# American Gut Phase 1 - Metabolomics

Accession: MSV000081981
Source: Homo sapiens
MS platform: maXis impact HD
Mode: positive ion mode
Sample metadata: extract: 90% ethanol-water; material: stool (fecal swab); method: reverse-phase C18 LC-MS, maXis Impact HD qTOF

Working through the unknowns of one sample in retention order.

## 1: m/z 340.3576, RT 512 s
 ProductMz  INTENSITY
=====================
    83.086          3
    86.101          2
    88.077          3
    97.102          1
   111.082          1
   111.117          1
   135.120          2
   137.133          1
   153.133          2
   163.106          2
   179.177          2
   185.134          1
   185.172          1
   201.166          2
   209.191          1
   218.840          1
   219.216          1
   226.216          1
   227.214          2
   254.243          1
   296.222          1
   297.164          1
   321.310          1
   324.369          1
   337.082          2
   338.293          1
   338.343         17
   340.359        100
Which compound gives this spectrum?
Tentative composition C22H46NO+.

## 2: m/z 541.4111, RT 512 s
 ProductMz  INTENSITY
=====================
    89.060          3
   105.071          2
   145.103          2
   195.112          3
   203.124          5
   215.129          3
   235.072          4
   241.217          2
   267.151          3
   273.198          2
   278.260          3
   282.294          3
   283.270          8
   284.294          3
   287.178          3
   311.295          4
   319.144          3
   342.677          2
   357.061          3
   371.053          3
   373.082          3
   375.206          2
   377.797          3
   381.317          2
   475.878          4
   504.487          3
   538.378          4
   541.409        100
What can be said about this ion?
Small ions: 105.071 C8H9+, 89.060 C4H9O2+. Possible markers: 89.060 (polyethylene glycol unit). No confident formula. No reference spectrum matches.

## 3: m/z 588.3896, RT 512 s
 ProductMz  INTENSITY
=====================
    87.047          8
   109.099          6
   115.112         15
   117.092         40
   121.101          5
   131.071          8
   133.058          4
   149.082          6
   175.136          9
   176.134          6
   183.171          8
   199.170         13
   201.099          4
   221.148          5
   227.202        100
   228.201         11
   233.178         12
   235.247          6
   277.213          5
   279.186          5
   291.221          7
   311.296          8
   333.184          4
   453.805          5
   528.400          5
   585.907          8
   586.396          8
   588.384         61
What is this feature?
Small ions: 131.071 C6H11O3+, 115.112 C7H15O+. No confident formula. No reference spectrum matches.

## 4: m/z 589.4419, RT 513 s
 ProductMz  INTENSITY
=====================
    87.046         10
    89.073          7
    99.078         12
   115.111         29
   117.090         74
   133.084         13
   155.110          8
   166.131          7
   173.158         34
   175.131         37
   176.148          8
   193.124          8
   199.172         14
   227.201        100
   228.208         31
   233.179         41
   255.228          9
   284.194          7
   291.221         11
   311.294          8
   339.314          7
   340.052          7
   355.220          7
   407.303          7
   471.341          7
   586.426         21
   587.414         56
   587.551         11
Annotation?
Tentative composition C36H61O6+. A better scan would help confirm this.

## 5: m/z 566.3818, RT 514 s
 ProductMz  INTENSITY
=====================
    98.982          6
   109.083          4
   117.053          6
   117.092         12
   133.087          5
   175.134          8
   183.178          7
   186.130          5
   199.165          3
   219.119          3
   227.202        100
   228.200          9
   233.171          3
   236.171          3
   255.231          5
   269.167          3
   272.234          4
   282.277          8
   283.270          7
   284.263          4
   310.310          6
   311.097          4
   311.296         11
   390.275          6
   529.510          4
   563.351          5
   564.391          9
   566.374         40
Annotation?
Tentative composition C28H57NO8P+.

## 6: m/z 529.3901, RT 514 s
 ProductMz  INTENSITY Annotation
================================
    85.101          6   C6H13+
    87.045         14  C4H7O2+
    88.049          5
   107.068          8
   108.084         22
   115.072          8
   117.092        100 C6H13O2+
   119.087          5
   135.107          6
   159.139          5
   163.144          5
   175.133         43 C9H19O3+
   176.140          6
   199.169          5 C12H23O2+
   204.155          8
   205.103          8
   218.154          5
   233.176         35
   292.232          6
   339.340          6
   347.326          7
   349.260         12
   465.346          5
   487.241          7
   524.397          5
   526.352          6
   526.404          6
   527.390         29
Which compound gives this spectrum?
Tentative composition C33H53O5+. A better scan would help confirm this. Confidence 0.78.

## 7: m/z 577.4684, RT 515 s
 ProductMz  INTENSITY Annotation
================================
    86.059          6
    89.057          3
    99.083          3
   109.100          3
   111.080          2
   117.090          8 C6H13O2+
   144.101          5
   145.081          2
   173.157          3
   175.131          3
   177.112          3
   192.798          3
   206.119          3
   227.199          7 C14H27O2+
   258.897          4
   339.327        100 C22H43O2+
   340.330         43
   341.337          3
   349.260          3
   351.245          3
   418.814          3
   459.399          2
   523.385          2
   556.442          3
   573.367          3
   574.369          3
   575.381          5
   577.464          7 C32H65O8+ (precursor)
Best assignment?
Tentative composition C32H65O8+. A better scan would help confirm this. Confidence 0.78.

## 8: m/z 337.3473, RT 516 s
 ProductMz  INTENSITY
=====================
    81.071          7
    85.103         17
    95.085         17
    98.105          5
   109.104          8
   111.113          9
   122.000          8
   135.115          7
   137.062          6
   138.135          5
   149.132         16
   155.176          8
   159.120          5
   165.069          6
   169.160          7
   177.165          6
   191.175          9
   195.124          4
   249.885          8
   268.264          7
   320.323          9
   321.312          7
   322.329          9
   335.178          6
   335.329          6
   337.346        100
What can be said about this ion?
Tentative composition C23H45O+. A better scan would help confirm this.

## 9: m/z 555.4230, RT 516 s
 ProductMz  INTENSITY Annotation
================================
    87.040          2
   101.061          2
   116.071          1
   117.090          3
   131.068          1
   135.080          1  C9H11O+
   147.114          1
   199.173          2
   215.176          1
   224.069          1
   227.201         19 C14H27O2+
   228.202          4
   229.216          1 C14H29O2+
   231.168          1
   249.234          2
   251.183          1
   255.223          1
   259.213          1
   275.195          1
   278.233          2
   282.286          3
   340.325          2
   371.233          1
   373.384          2  C27H49+
   536.497          2
   539.514          1
   552.522          2
   555.424        100 C30H60NaO7+ (precursor)
Best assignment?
Tentative composition C30H60NaO7+. A better scan would help confirm this. Confidence 0.74.

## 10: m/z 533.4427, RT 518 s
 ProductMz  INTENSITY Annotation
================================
    87.044         11  C4H7O2+
   108.091          3
   109.100          5   C8H13+
   117.092          6
   118.091          3
   133.087          7
   137.106          6
   175.128          6
   177.132          3
   184.928          3
   198.909          3
   199.164          2
   222.745          4
   227.200         12 C14H27O2+
   228.202          3
   239.144          2
   271.232          3
   282.282         10
   291.719          3
   304.184          3
   310.321          2
   311.301          4
   339.326        100 C22H43O2+
   340.328         23
   341.329          4
   360.235          3
   531.349         13
   531.396          7
Identity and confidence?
Likely formula C30H60O7 ([M+H]+, ion C30H61O7+). A better scan would help confirm this. Confidence 0.88.
Chance of each structure for C30H60O7 [M+H]+: CCCCCCCCCCCCCCCCCCCC(=O)OCCOCCOCCOCCOCCO (in silico), p=16%; not listed, p=84%

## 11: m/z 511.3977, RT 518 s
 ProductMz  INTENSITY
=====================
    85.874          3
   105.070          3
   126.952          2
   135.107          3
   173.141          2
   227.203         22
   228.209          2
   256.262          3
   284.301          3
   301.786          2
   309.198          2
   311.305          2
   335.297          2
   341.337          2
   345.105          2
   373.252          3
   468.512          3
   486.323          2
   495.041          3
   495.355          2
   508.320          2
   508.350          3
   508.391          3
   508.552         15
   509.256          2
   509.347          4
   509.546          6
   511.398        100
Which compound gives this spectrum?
Tentative composition C28H56NaO6+. A better scan would help confirm this.

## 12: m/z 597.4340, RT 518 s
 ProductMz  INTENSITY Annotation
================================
    81.030          1 C3H6NaO+
    87.044          1  C4H7O2+
   115.111          1  C7H15O+
   117.092          1 C6H13O2+
   173.150          1
   175.133          1 C9H19O3+
   227.203          1
   594.492          1
   597.434        100 C32H62NaO8+ (precursor)
What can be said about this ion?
Tentative composition C32H62NaO8+. This ion alone may not settle the call. Confidence 0.70.

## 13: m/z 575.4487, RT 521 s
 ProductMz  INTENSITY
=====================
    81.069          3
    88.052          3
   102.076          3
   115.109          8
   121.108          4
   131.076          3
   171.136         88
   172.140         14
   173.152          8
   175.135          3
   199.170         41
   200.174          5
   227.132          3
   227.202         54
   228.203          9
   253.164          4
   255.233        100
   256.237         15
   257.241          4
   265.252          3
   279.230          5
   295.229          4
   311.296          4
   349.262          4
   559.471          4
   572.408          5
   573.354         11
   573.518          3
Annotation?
Tentative composition C32H63O8+. A better scan would help confirm this.

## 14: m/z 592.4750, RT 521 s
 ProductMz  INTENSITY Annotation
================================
    87.045         24
    99.081         10  C6H11O+
   101.095         10  C6H13O+
   117.055         29  C5H9O3+
   117.090         35 C6H13O2+
   119.048          7
   130.079          7
   159.144          7
   165.161          6
   167.055          6 C5H11O6+
   171.138        100 C10H19O2+
   175.132          6 C9H19O3+
   199.170         24
   227.203         44
   233.174         20 C12H25O4+
   240.097          6
   255.154          8
   255.231         91 C16H31O2+
   256.234         20
   276.273          6
   289.186          6
   291.207          7
   310.311         16 C20H40NO+
   311.308          8
   327.344          7
   589.361          9
   590.445          6
   592.476         46 C32H66NO8+ (precursor)
What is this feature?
Tentative composition C32H66NO8+. A better scan would help confirm this. Confidence 0.76.

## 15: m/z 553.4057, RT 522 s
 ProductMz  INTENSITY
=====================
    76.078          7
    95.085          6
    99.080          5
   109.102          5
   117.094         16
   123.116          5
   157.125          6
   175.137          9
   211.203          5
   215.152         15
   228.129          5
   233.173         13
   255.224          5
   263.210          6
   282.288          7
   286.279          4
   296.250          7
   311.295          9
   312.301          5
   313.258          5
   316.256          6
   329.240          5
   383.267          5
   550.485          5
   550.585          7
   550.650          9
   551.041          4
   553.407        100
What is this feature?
Tentative composition C30H58NaO7+. A better scan would help confirm this.

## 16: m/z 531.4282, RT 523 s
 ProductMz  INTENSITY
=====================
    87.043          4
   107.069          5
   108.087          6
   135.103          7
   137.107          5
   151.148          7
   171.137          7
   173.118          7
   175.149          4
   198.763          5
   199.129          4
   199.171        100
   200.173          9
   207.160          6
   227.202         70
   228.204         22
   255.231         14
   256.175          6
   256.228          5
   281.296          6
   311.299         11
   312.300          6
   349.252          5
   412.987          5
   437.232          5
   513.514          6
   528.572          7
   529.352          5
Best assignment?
Tentative composition C30H59O7+. A better scan would help confirm this.

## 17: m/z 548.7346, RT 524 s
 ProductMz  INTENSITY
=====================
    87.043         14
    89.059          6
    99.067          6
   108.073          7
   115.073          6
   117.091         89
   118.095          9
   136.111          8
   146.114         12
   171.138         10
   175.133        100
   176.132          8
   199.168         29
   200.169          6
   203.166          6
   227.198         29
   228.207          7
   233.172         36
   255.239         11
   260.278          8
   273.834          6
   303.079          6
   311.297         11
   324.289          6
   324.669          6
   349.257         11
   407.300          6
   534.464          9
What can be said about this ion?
Small ions: 136.111 C9H14N+, 89.059 C4H9O2+, 87.043 C4H7O2+. No confident formula. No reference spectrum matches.

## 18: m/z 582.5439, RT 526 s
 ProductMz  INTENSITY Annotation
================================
    97.067          5
   109.100          6   C8H13+
   117.094          5
   125.131          6
   133.088          8
   173.115          6
   204.917          6
   233.166         12
   233.192          5
   234.187          5
   243.081          6
   252.269         27 C17H34N+
   253.276          5
   255.238          6
   260.992          7
   264.269        100 C18H34N+
   265.233          9
   265.272         15
   282.280         18 C18H36NO+
   283.182          8
   283.280          6
   297.273          7
   310.300          6
   544.467          6
   546.542          8
   564.542         62
   565.543         15
   579.479          6
What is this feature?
Probably Cer 36:1;O3, C36H71NO4, as [M+H]+. Confidence 0.75.

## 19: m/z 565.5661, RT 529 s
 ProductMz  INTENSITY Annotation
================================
    81.031         10
    87.044         14  C4H7O2+
    99.080         10  C6H11O+
   117.090          9 C6H13O2+
   186.127          6
   215.144          6
   227.202         13
   233.173         13
   276.192          5
   281.292         11
   282.278         96 C18H36NO+
   283.282         28
   299.311         28
   308.293          7 C20H38NO+
   309.329         32
   310.310        100 C20H40NO+
   311.268          5 C18H35N2O2+
   311.315         24
   312.308          6
   327.335          6 C20H43N2O+
   328.337          6
   342.224          6
   520.693          5
   523.814          6
   549.427          6
   563.351          7
   563.587          6
   565.568         83 C36H73N2O2+ (precursor)
Which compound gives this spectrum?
Likely formula C36H72N2O2 ([M+H]+, ion C36H73N2O2+). A better scan would help confirm this. Confidence 0.74.
Chance of each structure for C36H72N2O2 [M+H]+: N-[2-(hexadecanoylamino)ethyl]octadecanamide, CCCCCCCCCCCCCCCCCC(=O)NCCNC(=O)CCCCCCCCCCCCCCC, p=15%; N-[4-(hexadecanoylamino)butyl]hexadecanamide, CCCCCCCCCCCCCCCC(=O)NCCCCNC(=O)CCCCCCCCCCCCCCC, p=6%; not listed, p=79%
